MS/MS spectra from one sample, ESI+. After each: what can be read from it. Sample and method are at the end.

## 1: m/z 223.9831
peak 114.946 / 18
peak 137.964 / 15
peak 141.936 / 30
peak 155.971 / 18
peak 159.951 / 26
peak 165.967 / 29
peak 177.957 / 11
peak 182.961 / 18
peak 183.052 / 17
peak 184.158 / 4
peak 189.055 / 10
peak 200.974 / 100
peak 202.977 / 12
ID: Likely inorganic or metal-containing ion. A better scan would help confirm this. (p = 0.69). RT 489 s.

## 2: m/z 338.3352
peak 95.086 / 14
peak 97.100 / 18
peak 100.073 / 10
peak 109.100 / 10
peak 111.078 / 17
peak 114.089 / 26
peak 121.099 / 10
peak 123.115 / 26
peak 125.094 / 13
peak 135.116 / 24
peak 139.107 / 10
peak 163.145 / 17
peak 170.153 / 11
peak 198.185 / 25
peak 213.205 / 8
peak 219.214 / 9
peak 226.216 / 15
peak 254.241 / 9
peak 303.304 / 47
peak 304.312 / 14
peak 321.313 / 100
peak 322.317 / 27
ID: Small ions: 97.100 C7H13+, 95.086 C7H11+. RT 502 s.

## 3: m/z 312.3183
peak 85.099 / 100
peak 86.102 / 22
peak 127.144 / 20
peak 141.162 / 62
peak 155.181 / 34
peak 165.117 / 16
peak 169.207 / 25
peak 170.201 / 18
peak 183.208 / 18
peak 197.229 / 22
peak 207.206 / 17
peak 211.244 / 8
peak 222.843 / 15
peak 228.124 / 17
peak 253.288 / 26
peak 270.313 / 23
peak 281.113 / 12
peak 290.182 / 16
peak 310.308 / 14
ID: No annotation. RT 515 s.

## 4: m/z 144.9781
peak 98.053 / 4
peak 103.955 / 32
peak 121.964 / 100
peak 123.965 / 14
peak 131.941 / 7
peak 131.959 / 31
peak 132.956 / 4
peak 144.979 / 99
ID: Likely inorganic or metal-containing ion. (p = 0.80). RT 518 s.

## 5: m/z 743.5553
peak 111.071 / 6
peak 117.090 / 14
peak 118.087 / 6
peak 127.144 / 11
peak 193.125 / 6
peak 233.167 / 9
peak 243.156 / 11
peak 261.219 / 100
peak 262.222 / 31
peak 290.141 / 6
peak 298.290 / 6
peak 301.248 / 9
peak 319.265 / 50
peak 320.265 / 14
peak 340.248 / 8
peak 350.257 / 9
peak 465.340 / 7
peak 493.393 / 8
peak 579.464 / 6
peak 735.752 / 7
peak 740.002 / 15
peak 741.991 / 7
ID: Best ion formula, uncertain: C42H80O8P+. Another ion of the same compound would help confirm this. (p = 0.64). RT 521 s.
Peak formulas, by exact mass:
  493.393 = C30H53O5+
  319.265 = C21H35O2+
  261.219 = C18H29O+
  243.156 = C13H23O4+
  117.090 = C6H13O2+

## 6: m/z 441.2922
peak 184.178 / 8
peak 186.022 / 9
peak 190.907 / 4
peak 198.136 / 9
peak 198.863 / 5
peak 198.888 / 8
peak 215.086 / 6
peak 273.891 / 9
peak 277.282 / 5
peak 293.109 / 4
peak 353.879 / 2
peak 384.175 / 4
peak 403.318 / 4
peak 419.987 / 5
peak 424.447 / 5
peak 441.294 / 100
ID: Best ion formula, uncertain: C26H42NaO4+. Another ion of the same compound would help confirm this. RT 527 s.

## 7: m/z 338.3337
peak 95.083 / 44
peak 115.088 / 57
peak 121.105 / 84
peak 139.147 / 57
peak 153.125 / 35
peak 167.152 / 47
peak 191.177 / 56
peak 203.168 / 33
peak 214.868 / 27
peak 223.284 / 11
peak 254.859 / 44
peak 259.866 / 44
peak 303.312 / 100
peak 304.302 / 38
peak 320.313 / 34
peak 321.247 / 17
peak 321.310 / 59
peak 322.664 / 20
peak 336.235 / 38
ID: Small ions: 115.088 C5H11N2O+. RT 534 s.

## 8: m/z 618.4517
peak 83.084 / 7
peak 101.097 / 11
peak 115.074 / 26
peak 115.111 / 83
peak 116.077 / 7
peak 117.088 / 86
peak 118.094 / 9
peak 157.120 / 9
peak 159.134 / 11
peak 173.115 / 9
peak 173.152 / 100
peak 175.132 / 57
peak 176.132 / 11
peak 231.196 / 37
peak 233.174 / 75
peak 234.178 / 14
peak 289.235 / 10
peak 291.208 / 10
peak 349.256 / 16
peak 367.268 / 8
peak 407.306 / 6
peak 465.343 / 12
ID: Small ions: 83.084 C6H11+. RT 544 s.

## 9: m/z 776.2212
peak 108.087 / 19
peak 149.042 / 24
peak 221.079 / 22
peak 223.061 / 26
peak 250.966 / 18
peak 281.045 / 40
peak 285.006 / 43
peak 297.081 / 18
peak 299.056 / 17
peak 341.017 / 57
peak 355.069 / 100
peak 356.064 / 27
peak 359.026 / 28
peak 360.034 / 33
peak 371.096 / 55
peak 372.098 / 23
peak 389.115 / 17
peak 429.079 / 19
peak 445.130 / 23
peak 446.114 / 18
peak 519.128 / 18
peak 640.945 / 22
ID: Likely siloxane background ion. A better scan would help confirm this. (p = 0.93). RT 546 s.

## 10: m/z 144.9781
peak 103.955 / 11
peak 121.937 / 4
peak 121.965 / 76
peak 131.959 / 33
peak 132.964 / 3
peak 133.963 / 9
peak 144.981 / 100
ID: Likely inorganic or metal-containing ion. (p = 0.80). RT 548 s.

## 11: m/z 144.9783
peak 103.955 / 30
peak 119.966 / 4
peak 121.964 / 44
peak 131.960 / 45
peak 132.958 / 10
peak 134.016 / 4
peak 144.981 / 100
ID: Likely inorganic or metal-containing ion. (p = 0.80). RT 550 s.

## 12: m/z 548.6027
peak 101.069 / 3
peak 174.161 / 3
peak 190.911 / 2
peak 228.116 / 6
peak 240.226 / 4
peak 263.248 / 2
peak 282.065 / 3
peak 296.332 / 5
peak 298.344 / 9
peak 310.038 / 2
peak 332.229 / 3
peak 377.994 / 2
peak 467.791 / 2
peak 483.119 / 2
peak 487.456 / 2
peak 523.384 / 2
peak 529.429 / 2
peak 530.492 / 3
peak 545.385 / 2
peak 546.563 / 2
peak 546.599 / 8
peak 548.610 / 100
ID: Small ions: 174.161 C8H20N3O+, 101.069 C4H9N2O+. RT 553 s.

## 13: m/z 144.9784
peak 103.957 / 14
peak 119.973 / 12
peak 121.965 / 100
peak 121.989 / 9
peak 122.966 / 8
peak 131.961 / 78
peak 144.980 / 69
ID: Likely inorganic or metal-containing ion. (p = 0.80). RT 553 s.

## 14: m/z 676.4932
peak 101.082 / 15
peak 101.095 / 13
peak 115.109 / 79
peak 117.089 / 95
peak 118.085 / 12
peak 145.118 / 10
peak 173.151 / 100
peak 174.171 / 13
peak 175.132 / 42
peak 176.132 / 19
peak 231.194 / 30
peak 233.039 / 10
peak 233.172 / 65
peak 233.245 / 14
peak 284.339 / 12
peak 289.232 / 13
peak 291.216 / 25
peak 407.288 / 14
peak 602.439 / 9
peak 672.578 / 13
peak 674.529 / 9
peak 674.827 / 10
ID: Small ions: 174.171 C7H20N5+, 118.085 C5H12NO2+. RT 570 s.

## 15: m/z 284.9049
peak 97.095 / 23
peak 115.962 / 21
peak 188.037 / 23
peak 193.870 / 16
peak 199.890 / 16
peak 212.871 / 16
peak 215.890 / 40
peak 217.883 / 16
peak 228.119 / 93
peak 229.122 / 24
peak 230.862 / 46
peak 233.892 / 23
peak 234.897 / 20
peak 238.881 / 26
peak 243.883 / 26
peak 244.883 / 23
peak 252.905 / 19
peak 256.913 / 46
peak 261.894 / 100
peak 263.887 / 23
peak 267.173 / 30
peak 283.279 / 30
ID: Likely inorganic or metal-containing ion. A better scan would help confirm this. (p = 0.73). RT 581 s.

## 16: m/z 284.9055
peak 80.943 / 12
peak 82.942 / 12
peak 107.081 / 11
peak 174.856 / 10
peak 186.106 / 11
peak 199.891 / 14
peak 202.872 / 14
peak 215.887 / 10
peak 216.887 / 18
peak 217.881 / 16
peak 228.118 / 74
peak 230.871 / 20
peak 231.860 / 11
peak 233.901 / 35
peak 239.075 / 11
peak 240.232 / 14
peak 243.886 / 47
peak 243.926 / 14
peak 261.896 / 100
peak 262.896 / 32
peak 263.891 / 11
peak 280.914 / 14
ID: Likely inorganic or metal-containing ion. A better scan would help confirm this. (p = 0.71). RT 582 s.

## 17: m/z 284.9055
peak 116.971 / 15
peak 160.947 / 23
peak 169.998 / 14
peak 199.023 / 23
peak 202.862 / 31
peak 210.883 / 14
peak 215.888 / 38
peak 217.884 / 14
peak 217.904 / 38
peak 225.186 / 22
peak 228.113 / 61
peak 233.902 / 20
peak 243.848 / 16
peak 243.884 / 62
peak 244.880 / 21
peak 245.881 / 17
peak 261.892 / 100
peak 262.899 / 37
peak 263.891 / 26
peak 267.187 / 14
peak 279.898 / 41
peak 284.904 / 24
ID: Likely inorganic or metal-containing ion. A better scan would help confirm this. (p = 0.73). RT 583 s.

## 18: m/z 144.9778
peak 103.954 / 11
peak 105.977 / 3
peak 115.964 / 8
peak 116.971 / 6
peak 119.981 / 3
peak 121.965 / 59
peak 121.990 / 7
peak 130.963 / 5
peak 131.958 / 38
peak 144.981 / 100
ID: Likely inorganic or metal-containing ion. (p = 0.80). RT 584 s.

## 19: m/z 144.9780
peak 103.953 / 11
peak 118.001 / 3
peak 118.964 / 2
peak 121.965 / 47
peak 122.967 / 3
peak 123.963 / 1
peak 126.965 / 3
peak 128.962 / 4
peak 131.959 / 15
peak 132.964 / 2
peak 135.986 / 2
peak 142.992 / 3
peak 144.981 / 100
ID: Likely inorganic or metal-containing ion. (p = 0.80). RT 585 s.

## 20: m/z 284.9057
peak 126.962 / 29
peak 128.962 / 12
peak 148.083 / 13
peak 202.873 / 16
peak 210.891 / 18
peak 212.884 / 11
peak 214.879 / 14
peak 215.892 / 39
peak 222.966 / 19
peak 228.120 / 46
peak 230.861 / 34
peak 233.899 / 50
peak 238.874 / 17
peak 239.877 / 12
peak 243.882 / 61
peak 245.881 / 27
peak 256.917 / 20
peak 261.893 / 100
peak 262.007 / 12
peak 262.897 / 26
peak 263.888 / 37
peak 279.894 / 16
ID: Likely inorganic or metal-containing ion. A better scan would help confirm this. (p = 0.74). RT 585 s.

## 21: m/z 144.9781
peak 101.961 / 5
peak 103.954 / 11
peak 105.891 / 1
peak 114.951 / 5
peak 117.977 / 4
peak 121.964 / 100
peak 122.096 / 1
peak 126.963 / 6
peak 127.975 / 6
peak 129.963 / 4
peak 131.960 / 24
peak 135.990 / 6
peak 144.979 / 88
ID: Likely inorganic or metal-containing ion. (p = 0.80). RT 586 s.

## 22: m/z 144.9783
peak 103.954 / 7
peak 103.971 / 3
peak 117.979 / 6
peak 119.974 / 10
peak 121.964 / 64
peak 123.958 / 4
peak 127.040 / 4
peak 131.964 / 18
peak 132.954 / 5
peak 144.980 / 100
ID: Likely inorganic or metal-containing ion. (p = 0.80). RT 588 s.

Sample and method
Species: Homo sapiens
Instrument: maXis
Preparation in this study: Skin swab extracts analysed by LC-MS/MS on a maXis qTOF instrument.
Material: skin swab extract
Dataset: skin swabs
